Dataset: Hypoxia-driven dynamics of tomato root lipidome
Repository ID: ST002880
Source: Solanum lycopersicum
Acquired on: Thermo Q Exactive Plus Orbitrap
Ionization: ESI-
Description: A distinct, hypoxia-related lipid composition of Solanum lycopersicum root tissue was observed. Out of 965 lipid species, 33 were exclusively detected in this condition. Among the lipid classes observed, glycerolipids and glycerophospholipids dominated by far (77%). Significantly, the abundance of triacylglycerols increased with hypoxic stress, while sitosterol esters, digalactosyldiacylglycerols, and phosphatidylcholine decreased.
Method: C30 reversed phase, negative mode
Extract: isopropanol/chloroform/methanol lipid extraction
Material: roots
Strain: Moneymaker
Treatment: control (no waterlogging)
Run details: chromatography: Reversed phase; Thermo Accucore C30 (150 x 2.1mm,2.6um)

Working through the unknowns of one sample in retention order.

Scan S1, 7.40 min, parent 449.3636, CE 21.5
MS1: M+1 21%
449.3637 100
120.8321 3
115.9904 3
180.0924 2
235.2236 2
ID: Best ion formula, uncertain: C28H49O4-. A better scan would help confirm this.

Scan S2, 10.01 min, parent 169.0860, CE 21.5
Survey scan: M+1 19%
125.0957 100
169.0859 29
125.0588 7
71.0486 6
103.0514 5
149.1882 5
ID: Precursor loses CO2 to 125.0957.

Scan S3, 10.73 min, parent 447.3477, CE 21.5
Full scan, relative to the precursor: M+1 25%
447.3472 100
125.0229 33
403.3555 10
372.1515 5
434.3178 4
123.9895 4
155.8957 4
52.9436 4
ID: Best ion formula, uncertain: C28H47O4-.

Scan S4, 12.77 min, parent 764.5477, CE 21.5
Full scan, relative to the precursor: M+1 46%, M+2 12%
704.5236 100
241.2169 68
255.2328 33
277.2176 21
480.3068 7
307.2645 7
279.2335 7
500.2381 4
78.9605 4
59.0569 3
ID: C40H79NO10P-; most likely C39H78NO8P as [M+HCOO]-. No structure assigned. Class: Glycerophospholipids.

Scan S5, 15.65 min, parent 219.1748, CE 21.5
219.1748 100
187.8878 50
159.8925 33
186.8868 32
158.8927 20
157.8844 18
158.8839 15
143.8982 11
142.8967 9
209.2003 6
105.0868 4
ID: Reads as inorganic or metal-containing ion. The spectrum may be mixed.

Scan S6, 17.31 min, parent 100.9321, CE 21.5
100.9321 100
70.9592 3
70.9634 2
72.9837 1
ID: Reads as inorganic or metal-containing ion. A better scan would help confirm this.

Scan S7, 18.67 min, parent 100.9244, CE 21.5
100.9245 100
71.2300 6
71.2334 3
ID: Reads as inorganic or metal-containing ion. A better scan would help confirm this. The spectrum may be mixed.

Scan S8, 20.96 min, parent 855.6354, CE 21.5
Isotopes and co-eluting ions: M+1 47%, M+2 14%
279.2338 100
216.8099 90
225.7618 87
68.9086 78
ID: Best ion formula, uncertain: C52H87O9-. Some main peaks are unassigned, so the spectrum may be mixed.

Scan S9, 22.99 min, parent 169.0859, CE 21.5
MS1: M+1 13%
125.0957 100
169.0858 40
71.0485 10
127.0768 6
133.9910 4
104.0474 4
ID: Precursor loses CO2 to 125.0957.

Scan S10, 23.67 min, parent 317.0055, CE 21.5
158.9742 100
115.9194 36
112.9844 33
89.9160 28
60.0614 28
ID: Reads as inorganic or metal-containing ion.

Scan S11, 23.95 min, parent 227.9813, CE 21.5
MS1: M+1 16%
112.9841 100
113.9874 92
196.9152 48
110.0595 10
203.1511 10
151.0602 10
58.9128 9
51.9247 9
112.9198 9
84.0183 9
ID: Reads as inorganic or metal-containing ion.

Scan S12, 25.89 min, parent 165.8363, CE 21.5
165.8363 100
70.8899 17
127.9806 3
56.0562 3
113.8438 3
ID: Reads as inorganic or metal-containing ion.

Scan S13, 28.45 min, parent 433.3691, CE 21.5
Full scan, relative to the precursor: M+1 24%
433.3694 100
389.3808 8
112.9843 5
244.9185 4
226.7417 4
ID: The ion is C28H49O3-. A better scan would help confirm this.

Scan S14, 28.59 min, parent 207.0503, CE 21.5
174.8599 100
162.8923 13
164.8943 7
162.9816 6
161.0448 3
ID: Reads as inorganic or metal-containing ion. The spectrum may be mixed.

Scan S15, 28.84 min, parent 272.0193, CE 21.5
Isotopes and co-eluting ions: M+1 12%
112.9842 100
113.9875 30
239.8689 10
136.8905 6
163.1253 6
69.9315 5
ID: Reads as inorganic or metal-containing ion.

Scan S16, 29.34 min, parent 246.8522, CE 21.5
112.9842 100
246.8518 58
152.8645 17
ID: Reads as inorganic or metal-containing ion.

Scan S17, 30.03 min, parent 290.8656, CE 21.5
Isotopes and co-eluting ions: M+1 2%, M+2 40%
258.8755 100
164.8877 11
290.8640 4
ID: Reads as inorganic or metal-containing ion. A better scan would help confirm this.

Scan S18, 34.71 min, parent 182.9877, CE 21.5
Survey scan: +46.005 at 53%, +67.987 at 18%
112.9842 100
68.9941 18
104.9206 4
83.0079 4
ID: Reads as inorganic or metal-containing ion.

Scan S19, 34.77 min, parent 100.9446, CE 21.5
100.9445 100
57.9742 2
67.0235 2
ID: Reads as inorganic or metal-containing ion. A better scan would help confirm this. The spectrum may be mixed.

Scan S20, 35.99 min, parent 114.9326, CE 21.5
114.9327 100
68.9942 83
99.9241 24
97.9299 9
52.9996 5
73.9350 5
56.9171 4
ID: Reads as inorganic or metal-containing ion. A better scan would help confirm this. The spectrum may be mixed.

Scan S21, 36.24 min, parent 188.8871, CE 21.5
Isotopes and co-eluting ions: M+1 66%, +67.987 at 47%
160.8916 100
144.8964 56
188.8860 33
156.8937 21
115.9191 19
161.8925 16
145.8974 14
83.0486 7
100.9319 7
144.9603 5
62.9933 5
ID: Reads as inorganic or metal-containing ion.

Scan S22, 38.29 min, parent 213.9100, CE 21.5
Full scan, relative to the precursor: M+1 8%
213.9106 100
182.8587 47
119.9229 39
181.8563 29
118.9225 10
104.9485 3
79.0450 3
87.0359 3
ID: Reads as inorganic or metal-containing ion.
